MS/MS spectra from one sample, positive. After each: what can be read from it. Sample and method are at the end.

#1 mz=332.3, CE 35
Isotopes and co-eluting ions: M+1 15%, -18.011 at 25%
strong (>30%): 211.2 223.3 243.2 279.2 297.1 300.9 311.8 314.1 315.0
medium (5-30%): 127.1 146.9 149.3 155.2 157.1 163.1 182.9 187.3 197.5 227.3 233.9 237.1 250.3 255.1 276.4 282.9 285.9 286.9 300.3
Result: Tentative composition C18H38NO4+. This spectrum alone may not be enough to confirm it. Elutes at 85.9 min.

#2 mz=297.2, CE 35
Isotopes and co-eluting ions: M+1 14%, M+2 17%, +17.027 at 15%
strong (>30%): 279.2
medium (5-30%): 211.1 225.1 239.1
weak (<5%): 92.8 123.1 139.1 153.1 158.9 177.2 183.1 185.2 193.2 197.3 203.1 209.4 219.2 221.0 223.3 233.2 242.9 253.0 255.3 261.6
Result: Tentative composition C18H33O3+. This spectrum alone may not be enough to confirm it. Elutes at 85.9 min.

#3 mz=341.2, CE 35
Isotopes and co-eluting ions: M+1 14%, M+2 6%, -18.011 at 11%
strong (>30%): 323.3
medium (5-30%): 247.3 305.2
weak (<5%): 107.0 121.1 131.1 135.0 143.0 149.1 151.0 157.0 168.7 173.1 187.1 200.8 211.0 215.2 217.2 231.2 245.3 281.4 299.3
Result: Tentative composition C23H33O2+. This spectrum alone may not be enough to confirm it. Elutes at 86.0 min.

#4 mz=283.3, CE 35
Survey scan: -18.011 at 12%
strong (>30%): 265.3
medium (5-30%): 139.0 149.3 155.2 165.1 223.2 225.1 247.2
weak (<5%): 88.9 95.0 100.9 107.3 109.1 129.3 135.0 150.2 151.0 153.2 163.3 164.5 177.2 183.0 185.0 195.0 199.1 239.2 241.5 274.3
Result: Tentative composition C18H35O2+. This spectrum alone may not be enough to confirm it. Elutes at 86.1 min.

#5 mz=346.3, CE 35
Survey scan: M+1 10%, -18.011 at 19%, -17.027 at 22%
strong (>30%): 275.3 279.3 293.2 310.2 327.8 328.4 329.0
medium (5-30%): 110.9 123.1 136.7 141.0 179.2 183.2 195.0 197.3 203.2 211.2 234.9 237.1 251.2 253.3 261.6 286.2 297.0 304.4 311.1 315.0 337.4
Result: Tentative composition C18H36NO5+. This spectrum alone may not be enough to confirm it. Elutes at 86.2 min.

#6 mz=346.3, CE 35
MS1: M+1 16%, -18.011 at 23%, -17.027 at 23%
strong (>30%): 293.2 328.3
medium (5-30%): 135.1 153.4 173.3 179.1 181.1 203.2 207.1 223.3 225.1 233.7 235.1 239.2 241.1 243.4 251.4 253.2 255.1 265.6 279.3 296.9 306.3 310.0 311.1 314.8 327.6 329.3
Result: Tentative composition C18H36NO5+. This spectrum alone may not be enough to confirm it. Elutes at 86.2 min.

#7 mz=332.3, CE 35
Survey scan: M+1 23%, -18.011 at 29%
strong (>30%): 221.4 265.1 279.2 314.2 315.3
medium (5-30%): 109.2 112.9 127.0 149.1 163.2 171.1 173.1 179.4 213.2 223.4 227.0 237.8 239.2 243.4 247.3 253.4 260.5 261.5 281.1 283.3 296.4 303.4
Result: Tentative composition C18H38NO4+. This spectrum alone may not be enough to confirm it. Elutes at 86.3 min.

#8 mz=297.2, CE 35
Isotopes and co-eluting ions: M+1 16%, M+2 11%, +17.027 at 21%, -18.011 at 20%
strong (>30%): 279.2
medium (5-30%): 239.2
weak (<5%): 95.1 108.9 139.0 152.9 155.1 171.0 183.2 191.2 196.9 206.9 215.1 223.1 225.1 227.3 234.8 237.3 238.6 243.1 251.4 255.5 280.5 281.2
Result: Tentative composition C18H33O3+. This spectrum alone may not be enough to confirm it. Elutes at 86.3 min.

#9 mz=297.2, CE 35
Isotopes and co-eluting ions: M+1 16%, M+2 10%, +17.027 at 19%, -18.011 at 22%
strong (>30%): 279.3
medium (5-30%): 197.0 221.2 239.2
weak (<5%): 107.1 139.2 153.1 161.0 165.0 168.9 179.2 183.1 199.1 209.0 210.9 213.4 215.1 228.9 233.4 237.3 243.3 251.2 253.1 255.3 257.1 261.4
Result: Tentative composition C18H33O3+. This spectrum alone may not be enough to confirm it. Elutes at 86.3 min.

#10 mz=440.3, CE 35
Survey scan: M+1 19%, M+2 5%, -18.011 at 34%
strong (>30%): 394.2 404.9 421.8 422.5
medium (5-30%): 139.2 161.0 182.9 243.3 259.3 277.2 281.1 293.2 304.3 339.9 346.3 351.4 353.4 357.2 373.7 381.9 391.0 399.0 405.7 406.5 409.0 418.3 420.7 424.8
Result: Tentative composition C20H42NO7S+. This spectrum alone may not be enough to confirm it. Elutes at 86.4 min.

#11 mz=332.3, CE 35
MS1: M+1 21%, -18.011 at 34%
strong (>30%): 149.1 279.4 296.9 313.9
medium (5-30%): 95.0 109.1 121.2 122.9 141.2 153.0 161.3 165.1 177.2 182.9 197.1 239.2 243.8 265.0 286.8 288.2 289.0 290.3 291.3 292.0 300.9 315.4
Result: Tentative composition C18H38NO4+. This spectrum alone may not be enough to confirm it. Elutes at 86.4 min.

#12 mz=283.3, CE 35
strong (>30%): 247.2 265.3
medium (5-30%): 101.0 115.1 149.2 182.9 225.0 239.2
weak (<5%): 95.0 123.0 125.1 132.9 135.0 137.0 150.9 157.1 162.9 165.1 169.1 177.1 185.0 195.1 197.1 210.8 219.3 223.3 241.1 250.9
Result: Tentative composition C18H35O2+. This spectrum alone may not be enough to confirm it. Elutes at 86.5 min.

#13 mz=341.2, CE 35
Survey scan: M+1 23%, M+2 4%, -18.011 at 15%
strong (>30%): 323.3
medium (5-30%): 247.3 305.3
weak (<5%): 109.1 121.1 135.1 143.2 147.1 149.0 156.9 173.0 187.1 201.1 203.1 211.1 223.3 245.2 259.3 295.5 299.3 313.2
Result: Tentative composition C23H33O2+. This spectrum alone may not be enough to confirm it. Elutes at 86.5 min.

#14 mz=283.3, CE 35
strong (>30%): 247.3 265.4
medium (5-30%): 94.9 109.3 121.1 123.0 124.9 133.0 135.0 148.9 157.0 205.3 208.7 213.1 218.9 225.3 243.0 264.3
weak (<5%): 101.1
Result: Tentative composition C18H35O2+. This spectrum alone may not be enough to confirm it. Elutes at 86.5 min.

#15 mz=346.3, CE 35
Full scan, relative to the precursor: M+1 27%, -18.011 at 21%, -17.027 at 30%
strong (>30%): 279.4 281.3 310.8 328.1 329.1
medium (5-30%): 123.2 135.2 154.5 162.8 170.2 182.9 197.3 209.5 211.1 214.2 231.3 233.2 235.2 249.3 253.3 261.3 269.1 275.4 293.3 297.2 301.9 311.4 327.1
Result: Tentative composition C18H36NO5+. This spectrum alone may not be enough to confirm it. Elutes at 86.6 min.

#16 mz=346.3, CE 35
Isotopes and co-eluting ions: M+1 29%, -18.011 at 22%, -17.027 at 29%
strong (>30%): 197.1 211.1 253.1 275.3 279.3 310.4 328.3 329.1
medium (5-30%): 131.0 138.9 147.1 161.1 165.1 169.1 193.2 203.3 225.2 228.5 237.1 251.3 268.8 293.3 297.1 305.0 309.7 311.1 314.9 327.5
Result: Tentative composition C18H36NO5+. This spectrum alone may not be enough to confirm it. Elutes at 86.6 min.

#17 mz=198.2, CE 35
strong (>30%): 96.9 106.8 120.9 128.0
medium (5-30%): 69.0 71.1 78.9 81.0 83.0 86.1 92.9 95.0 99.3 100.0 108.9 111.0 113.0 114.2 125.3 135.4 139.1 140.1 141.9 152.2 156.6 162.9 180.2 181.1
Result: Tentative composition C12H24NO+. This spectrum alone may not be enough to confirm it. Elutes at 86.7 min.

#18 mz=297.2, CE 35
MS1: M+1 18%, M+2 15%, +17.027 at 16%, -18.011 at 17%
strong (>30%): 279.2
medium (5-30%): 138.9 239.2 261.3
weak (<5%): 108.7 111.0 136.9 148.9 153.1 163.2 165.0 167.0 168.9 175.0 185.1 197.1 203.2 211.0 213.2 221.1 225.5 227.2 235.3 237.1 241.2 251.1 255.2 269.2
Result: Tentative composition C18H33O3+. This spectrum alone may not be enough to confirm it. Elutes at 86.7 min.

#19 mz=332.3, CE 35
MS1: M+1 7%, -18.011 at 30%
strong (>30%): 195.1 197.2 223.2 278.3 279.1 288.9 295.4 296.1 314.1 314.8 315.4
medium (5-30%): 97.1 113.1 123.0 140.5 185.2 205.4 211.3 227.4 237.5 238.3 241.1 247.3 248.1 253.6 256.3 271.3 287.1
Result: Tentative composition C18H38NO4+. This spectrum alone may not be enough to confirm it. Elutes at 86.7 min.

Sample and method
Acquired on: LTQ-FT (Thermo Fisher Scientific)
Sample: a blank or control run
Title: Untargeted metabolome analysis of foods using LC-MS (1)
